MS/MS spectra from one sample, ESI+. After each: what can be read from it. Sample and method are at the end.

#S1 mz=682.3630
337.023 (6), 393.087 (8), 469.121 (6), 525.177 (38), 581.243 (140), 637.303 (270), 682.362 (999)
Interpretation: Formula candidates: C35H56NO10S+ (100% of fragment height). Observed at 2.5 min.

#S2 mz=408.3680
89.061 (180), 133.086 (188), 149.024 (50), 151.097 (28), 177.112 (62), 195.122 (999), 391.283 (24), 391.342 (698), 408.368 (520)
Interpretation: Tentatively 2-[2-[2-(2-tetradecoxyethoxy)ethoxy]ethoxy]ethanol, CCCCCCCCCCCCCCOCCOCCOCCOCCO or a related isomer (C22H46O5, [M+NH4]+). Confidence 0.51. Observed at 2.5 min.
Peaks:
- 195.122: C8H19O5+
- 391.342: C22H47O5+ (loss of NH3)
- 408.368: precursor
Structure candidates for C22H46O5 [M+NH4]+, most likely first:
- 2-[2-[2-(2-tetradecoxyethoxy)ethoxy]ethoxy]ethanol, CCCCCCCCCCCCCCOCCOCCOCCOCCO: 0.51
- none of these: 0.49

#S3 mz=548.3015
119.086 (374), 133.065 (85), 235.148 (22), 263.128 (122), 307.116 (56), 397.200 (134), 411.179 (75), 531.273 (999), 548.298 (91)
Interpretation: Ion C33H42NO6+, likely [M+NH4]+ of C33H38O6; structure open. Confidence 0.90. Observed at 2.5 min.
Peaks:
- 119.086: C9H11+
- 133.065: C9H9O+
- 263.128: C15H19O4+
- 307.116: C16H19O6+
- 397.200: C24H29O5+ (loss of C9H13NO)
- 411.179: C24H27O6+ (loss of C9H15N)
- 531.273: C33H39O6+ (loss of NH3)
- 548.298: precursor

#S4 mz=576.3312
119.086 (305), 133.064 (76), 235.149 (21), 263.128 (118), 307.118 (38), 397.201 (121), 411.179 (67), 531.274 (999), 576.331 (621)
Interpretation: Formula candidates: C35H46NO6+ (97% of fragment height); C28H51NO9P+ (97% of fragment height). Neutral losses: C2H7N to 531.274. By mass alone: 119.086 C9H11+. Observed at 2.5 min.

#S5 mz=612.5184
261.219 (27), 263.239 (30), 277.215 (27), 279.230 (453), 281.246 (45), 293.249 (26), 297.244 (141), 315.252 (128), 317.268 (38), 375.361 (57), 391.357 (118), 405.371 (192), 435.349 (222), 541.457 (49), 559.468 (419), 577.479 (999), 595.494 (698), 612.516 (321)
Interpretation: Tentative composition C36H70NO6+. Another ion of the same compound would help confirm this. Observed at 2.6 min.

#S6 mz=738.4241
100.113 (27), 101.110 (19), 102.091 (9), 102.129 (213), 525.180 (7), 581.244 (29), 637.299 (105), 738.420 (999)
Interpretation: Formula candidates: C35H64NO15+ (90% of fragment height). By mass alone: 102.129 C6H16N+, 100.113 C6H14N+. Observed at 2.6 min.

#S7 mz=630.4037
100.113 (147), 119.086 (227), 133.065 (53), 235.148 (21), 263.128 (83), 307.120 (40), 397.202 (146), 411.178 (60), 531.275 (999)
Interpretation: By mass alone: 119.086 C9H11+, 100.113 C6H14N+. Observed at 2.6 min.

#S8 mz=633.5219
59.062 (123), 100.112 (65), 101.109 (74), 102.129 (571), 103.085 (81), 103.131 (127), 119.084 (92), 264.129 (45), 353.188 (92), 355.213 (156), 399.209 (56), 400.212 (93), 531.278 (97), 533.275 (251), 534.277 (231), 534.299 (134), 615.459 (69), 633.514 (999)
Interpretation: Tentative composition C38H69N2O5+. Another ion of the same compound would help confirm this. Observed at 2.6 min.

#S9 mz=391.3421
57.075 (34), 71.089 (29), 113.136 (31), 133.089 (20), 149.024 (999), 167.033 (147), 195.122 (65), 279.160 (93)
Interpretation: Ion formula C22H47O5+; adduct and structure open. This scan alone may not settle the call. Observed at 2.6 min.

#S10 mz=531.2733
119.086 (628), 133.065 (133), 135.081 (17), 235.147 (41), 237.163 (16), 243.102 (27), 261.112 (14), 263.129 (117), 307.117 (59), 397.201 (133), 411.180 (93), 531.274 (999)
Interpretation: Tentative composition C33H39O6+. Another ion of the same compound would help confirm this. Confidence 0.85. Observed at 2.6 min.
Peaks:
- 119.086: C9H11+
- 133.065: C9H9O+
- 243.102: C15H15O3+
- 263.129: C15H19O4+
- 307.117: C16H19O6+
- 397.201: C24H29O5+ (loss of C9H10O)
- 411.180: C24H27O6+ (loss of C9H12)
- 531.274: precursor

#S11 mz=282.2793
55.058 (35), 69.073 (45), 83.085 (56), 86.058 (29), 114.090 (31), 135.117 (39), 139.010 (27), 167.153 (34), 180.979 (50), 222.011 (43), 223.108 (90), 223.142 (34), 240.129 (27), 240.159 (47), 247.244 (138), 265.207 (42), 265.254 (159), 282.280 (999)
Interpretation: Likely the lipid FA 18:1 amide (C18H35NO, [M+H]+). Observed at 2.7 min.

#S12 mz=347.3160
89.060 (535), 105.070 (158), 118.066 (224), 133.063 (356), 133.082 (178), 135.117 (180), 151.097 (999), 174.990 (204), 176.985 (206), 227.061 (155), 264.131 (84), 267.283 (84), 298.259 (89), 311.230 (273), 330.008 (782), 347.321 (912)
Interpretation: Ion formula C20H43O4+; adduct and structure open. This scan alone may not settle the call. Observed at 2.7 min.

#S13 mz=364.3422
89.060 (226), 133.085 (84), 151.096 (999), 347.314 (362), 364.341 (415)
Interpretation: [M+NH4]+ of C20H42O4; probably 2-[2-(2-tetradecoxyethoxy)ethoxy]ethanol, CCCCCCCCCCCCCCOCCOCCOCCO or a near isomer. Class: Organooxygen compounds. Confidence 0.72. Observed at 2.7 min.
Peaks:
- 151.096: C6H15O4+
- 347.314: C20H43O4+ (loss of NH3)
- 364.341: precursor
Structure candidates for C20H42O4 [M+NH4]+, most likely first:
- 2-[2-(2-tetradecoxyethoxy)ethoxy]ethanol, CCCCCCCCCCCCCCOCCOCCOCCO: 0.72
- none of these: 0.28

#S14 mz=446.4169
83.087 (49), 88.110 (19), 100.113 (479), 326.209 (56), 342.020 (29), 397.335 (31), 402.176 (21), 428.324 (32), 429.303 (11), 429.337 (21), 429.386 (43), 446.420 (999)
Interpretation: Formula candidates: C26H56NO4+ (35% of fragment height). By mass alone: 100.113 C6H14N+, 83.087 C6H11+. Observed at 2.7 min.

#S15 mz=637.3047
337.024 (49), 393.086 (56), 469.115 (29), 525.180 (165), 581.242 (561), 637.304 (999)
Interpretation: Tentative composition C33H51O8P2+. Another ion of the same compound would help confirm this. Confidence 0.73. Observed at 2.7 min.
Peaks:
- 393.086: C15H23O8P2+
- 525.180: C25H35O8P2+ (loss of C8H16)
- 581.242: C29H43O8P2+ (loss of C4H8)
- 637.304: precursor

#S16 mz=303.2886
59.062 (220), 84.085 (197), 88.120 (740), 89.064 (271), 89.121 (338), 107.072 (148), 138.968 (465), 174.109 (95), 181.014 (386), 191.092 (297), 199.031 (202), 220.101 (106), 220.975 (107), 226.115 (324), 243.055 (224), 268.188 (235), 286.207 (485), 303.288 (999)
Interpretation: Tentative composition C18H39O3+. Another ion of the same compound would help confirm this. Observed at 2.7 min.

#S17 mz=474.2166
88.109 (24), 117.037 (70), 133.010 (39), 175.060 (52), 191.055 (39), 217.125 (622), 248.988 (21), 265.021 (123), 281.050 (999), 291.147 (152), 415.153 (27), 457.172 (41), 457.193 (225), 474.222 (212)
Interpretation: Reads as siloxane background ion. Confidence 0.95. Observed at 2.8 min.

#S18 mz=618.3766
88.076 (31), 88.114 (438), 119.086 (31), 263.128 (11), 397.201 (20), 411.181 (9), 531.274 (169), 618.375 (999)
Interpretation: By mass alone: 119.086 C9H11+, 88.076 C4H10NO+. Observed at 2.8 min.

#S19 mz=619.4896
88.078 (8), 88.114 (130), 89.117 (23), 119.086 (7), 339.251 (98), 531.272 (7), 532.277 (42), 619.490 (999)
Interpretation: Tentative composition C36H68NaO6+. Another ion of the same compound would help confirm this. Observed at 2.8 min.

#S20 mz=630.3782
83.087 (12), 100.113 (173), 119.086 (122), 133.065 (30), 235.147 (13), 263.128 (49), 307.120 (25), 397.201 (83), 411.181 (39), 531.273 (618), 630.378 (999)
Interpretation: Formula candidates: C39H52NO6+ (93% of fragment height); C32H57NO9P+ (100% of fragment height). By mass alone: 119.086 C9H11+, 100.113 C6H14N+. Observed at 2.8 min.

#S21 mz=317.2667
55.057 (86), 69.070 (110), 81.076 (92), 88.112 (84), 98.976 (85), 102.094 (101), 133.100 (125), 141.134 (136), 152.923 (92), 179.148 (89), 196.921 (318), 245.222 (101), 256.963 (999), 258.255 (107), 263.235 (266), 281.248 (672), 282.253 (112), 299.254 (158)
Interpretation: Ion formula C18H37O4+; adduct and structure open. This scan alone may not settle the call. Observed at 2.8 min.

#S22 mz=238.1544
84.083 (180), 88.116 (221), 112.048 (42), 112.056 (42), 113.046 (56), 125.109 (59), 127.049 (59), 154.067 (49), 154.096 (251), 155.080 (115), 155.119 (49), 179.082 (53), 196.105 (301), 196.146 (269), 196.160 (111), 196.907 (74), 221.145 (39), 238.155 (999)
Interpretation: Tentative composition C12H20N3O2+. This scan alone may not settle the call. Observed at 2.8 min.

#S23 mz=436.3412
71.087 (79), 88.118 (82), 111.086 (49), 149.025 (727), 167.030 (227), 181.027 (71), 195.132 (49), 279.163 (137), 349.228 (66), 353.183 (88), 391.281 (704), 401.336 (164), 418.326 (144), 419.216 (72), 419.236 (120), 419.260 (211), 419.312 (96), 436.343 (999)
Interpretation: Tentative composition C26H46NO4+. This scan alone may not settle the call. Observed at 2.8 min.

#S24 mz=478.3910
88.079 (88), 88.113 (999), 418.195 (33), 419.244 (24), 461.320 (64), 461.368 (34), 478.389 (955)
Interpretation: Ion formula C29H52NO4+; adduct and structure open. This scan alone may not settle the call. Confidence 0.93. Observed at 2.8 min.
Peaks:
- 88.113: C5H14N+
- 478.389: precursor

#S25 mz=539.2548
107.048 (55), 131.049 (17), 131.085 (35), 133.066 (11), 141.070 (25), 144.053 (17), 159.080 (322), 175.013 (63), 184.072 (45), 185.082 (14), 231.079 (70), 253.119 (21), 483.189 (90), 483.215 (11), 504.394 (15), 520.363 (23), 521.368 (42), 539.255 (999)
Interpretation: By mass alone: 141.070 C11H9+, 131.085 C10H11+. Observed at 2.8 min.

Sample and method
Source: Homo sapiens
This injection: treatment: rest; material: plasma; method: reversed-phase LC-MS, positive mode, QTOF; clinical group: scleroderma, high risk, borderline pulmonary pressures
Project: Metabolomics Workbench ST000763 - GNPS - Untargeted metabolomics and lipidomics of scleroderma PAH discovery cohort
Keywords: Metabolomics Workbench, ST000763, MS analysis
